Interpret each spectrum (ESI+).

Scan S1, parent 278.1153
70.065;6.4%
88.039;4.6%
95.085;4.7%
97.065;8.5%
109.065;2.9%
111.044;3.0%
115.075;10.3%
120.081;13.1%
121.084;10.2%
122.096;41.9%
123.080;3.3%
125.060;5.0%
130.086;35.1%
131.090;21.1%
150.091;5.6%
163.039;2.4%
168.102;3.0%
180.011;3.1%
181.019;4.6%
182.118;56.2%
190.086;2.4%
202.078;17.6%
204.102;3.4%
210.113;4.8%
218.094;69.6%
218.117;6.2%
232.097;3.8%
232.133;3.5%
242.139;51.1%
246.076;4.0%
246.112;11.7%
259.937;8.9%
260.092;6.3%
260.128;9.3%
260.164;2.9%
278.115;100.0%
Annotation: Ion C12H21ClNO4+, likely [M+H]+ of C12H20ClNO4; structure open. Estimated probability 0.72. RT = 236 s.
Peak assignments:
  m/z 70.065 C4H8N+
  m/z 88.039 C3H6NO2+
  m/z 95.085 C7H11+
  m/z 97.065 C6H9O+
  m/z 109.065 C7H9O+
  m/z 111.044 C6H7O2+
  m/z 115.075 C6H11O2+
  m/z 120.081 C8H10N+
  m/z 122.096 C8H12N+
  m/z 125.060 C7H9O2+
  m/z 130.086 C6H12NO2+
  m/z 150.091 C9H12NO+
  m/z 168.102 C9H14NO2+
  m/z 182.118 C10H16NO2+ (C2H5ClO2 lost)
  m/z 210.113 C11H16NO3+ (CH5ClO lost)
  m/z 218.094 C10H17ClNO2+ (C2H4O2 lost)
  m/z 242.139 C12H20NO4+ (HCl lost)
  m/z 278.115 C12H21ClNO4+ precursor

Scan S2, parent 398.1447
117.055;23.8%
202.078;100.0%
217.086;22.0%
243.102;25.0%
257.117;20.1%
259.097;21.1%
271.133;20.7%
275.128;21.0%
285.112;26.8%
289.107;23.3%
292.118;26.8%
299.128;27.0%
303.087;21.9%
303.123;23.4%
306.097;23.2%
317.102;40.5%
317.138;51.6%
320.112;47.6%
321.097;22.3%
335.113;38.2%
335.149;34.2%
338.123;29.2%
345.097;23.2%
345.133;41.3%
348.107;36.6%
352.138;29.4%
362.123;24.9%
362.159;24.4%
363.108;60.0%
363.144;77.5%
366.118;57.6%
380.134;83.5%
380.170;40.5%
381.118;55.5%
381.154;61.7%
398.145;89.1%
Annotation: Best ion formula, uncertain: C18H24NO9+. The call may need more than this one scan. Estimated probability 0.57. RT = 237 s.
Peak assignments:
  m/z 117.055 C5H9O3+
  m/z 217.086 C13H13O3+
  m/z 243.102 C15H15O3+
  m/z 257.117 C16H17O3+
  m/z 259.097 C15H15O4+
  m/z 271.133 C17H19O3+
  m/z 275.128 C16H19O4+
  m/z 285.112 C17H17O4+
  m/z 289.107 C16H17O5+
  m/z 292.118 C15H18NO5+
  m/z 303.087 C16H15O6+ (C2H9NO3 lost)
  m/z 303.123 C17H19O5+ (CH5NO4 lost)
  m/z 306.097 C15H16NO6+ (C3H8O3 lost)
  m/z 317.102 C17H17O6+ (CH7NO3 lost)
  m/z 320.112 C16H18NO6+ (C2H6O3 lost)
  m/z 321.097 C16H17O7+ (C2H7NO2 lost)
  m/z 335.113 C17H19O7+ (CH5NO2 lost)
  m/z 338.123 C16H20NO7+ (C2H4O2 lost)
  m/z 345.097 C18H17O7+ (2 H2O + NH3 lost)
  m/z 348.107 C17H18NO7+ (CH6O2 lost)
  m/z 352.138 C17H22NO7+ (CH2O2 lost)
  m/z 362.123 C18H20NO7+ (2 H2O lost)
  m/z 363.108 C18H19O8+ (H2O + NH3 lost)
  m/z 366.118 C17H20NO8+ (CH4O lost)
  m/z 380.134 C18H22NO8+ (H2O lost)
  m/z 381.118 C18H21O9+ (NH3 lost)
  m/z 398.145 C18H24NO9+ precursor

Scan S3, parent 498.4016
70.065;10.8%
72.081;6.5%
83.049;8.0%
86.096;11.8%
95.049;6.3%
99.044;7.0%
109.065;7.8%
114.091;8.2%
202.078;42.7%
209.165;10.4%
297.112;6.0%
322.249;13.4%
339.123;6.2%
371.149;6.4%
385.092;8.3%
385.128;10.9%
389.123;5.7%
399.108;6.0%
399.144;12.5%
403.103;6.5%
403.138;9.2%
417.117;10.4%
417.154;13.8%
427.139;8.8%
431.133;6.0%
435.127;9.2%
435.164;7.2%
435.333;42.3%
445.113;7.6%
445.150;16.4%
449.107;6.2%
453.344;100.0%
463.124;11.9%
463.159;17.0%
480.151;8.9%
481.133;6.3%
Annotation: Neutral losses: C2H7N to 453.344. By mass alone: 114.091 C6H12NO+, 109.065 C7H9O+, 99.044 C5H7O2+, 95.049 C6H7O+, 86.096 C5H12N+, 83.049 C5H7O+, 72.081 C4H10N+, 70.065 C4H8N+. RT = 239 s

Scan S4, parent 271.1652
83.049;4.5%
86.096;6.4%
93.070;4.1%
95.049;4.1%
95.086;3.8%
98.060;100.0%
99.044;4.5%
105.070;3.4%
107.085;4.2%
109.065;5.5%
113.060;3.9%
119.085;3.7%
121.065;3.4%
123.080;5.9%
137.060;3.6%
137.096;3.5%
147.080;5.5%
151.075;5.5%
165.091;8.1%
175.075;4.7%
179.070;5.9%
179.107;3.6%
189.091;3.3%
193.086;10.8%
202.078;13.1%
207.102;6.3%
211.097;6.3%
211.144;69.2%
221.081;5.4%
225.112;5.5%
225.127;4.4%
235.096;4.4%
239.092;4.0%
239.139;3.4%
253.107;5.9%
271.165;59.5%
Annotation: Best ion formula, uncertain: C13H23N2O4+. A better scan would help confirm this. Estimated probability 0.80. RT = 241 s.
Peak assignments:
  m/z 83.049 C5H7O+
  m/z 86.096 C5H12N+
  m/z 93.070 C7H9+
  m/z 95.049 C6H7O+
  m/z 98.060 C5H8NO+
  m/z 99.044 C5H7O2+
  m/z 107.085 C8H11+
  m/z 109.065 C7H9O+
  m/z 147.080 C10H11O+
  m/z 151.075 C9H11O2+
  m/z 165.091 C10H13O2+
  m/z 175.075 C11H11O2+ (C2H12N2O2 lost)
  m/z 179.070 C10H11O3+ (C3H12N2O lost)
  m/z 193.086 C11H13O3+ (C2H10N2O lost)
  m/z 207.102 C12H15O3+ (CH8N2O lost)
  m/z 211.097 C11H15O4+ (C2H8N2 lost)
  m/z 211.144 C11H19N2O2+ (C2H4O2 lost)
  m/z 225.112 C12H17O4+ (CH6N2 lost)
  m/z 271.165 C13H23N2O4+ precursor

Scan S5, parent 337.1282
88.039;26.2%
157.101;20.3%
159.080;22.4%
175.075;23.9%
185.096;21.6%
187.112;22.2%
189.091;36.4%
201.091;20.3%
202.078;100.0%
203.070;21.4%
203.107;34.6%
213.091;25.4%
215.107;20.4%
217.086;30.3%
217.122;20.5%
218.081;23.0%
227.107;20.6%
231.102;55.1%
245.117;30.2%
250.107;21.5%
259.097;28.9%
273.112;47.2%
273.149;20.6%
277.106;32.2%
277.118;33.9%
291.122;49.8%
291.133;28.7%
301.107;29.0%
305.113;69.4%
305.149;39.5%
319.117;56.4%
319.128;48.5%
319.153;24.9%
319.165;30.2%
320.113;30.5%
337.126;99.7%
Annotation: Ion C17H21O7+, likely [M+H]+ of C17H20O7; structure open. Estimated probability 0.84. RT = 234 s.
Peak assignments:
  m/z 157.101 C12H13+
  m/z 159.080 C11H11O+
  m/z 175.075 C11H11O2+
  m/z 185.096 C13H13O+
  m/z 187.112 C13H15O+
  m/z 189.091 C12H13O2+
  m/z 201.091 C13H13O2+
  m/z 203.070 C12H11O3+
  m/z 203.107 C13H15O2+
  m/z 213.091 C14H13O2+
  m/z 215.107 C14H15O2+
  m/z 217.086 C13H13O3+
  m/z 217.122 C14H17O2+
  m/z 227.107 C15H15O2+
  m/z 231.102 C14H15O3+
  m/z 245.117 C15H17O3+ (C2H4O4 lost)
  m/z 259.097 C15H15O4+ (C2H6O3 lost)
  m/z 273.112 C16H17O4+ (CH2O2 + H2O lost)
  m/z 277.106 C15H17O5+ (C2H4O2 lost)
  m/z 291.122 C16H19O5+ (CH2O2 lost)
  m/z 301.107 C17H17O5+ (2 H2O lost)
  m/z 319.117 C17H19O6+ (H2O lost)
  m/z 337.126 C17H21O7+ precursor

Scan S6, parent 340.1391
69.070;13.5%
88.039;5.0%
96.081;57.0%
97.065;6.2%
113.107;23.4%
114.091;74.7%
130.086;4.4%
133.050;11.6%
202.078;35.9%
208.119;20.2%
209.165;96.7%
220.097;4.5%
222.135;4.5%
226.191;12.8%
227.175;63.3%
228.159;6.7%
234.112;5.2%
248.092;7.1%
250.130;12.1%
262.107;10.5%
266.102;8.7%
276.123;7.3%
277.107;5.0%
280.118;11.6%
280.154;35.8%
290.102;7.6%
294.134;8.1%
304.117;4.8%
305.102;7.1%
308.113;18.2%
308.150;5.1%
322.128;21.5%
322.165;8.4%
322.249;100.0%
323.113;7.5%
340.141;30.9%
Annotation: The ion is C16H22NO7+. A better scan would help confirm this. RT = 237 s

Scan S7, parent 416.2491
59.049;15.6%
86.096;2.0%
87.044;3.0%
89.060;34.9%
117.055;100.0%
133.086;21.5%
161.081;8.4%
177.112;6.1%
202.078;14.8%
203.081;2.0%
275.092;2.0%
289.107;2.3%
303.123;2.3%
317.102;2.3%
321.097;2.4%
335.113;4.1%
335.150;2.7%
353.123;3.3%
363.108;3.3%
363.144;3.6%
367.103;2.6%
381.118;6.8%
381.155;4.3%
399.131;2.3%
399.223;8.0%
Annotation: [M+NH4]+ of C17H34O10; a weak lead is COC(=O)COCCOCCOCCOCCOCCOCCOCCO or something close to it. Class: Carboxylic acids and derivatives. Estimated probability 0.52. RT = 238 s.
Peak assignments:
  m/z 59.049 C3H7O+
  m/z 89.060 C4H9O2+
  m/z 117.055 C5H9O3+
  m/z 133.086 C6H13O3+
  m/z 161.081 C7H13O4+
  m/z 177.112 C8H17O4+
  m/z 399.223 C17H35O10+ (NH3 lost)
Structure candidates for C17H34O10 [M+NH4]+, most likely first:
  COC(=O)COCCOCCOCCOCCOCCOCCOCCO 38%
  none of these 62%

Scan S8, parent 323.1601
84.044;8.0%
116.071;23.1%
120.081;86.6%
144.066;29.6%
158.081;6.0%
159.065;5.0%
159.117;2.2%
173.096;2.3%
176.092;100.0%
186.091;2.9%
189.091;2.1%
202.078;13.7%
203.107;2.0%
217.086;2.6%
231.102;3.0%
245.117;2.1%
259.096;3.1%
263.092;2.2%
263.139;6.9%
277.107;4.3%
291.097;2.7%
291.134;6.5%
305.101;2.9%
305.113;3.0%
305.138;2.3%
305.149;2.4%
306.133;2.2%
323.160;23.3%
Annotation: Likely COC(=O)CCC(NC(=O)C(N)Cc1ccccc1)C(=O)OC or a close isomer (C16H22N2O5, [M+H]+). Class: Carboxylic acids and derivatives. Estimated probability 0.72. RT = 232 s.
Peak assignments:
  m/z 84.044 C4H6NO+
  m/z 116.071 C5H10NO2+
  m/z 120.081 C8H10N+
  m/z 144.066 C6H10NO3+
  m/z 158.081 C7H12NO3+
  m/z 159.065 C7H11O4+
  m/z 176.092 C7H14NO4+
  m/z 263.139 C14H19N2O3+ (C2H4O2 lost)
  m/z 277.107 C15H17O5+ (CH6N2 lost)
  m/z 291.134 C15H19N2O4+ (CH4O lost)
  m/z 323.160 C16H23N2O5+ precursor
Structure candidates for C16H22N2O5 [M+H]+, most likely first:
  COC(=O)CCC(NC(=O)C(N)Cc1ccccc1)C(=O)OC 72%
  none of these 28%

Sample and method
Mass spectrometer: Orbitrap Exploris 120
Preparation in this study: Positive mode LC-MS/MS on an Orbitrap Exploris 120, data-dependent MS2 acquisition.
Study design: Interlaboratory LC-MS comparison of marine dissolved organic matter and algal extracts. Samples include an algal extract, a marine DOM sample, and mixtures of the two at different ratios, measured in triplicate with blanks and QC.
Method: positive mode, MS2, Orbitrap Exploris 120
Material: marine dissolved organic matter
Data set: DOM Interlab LCMS Study - Lab 19
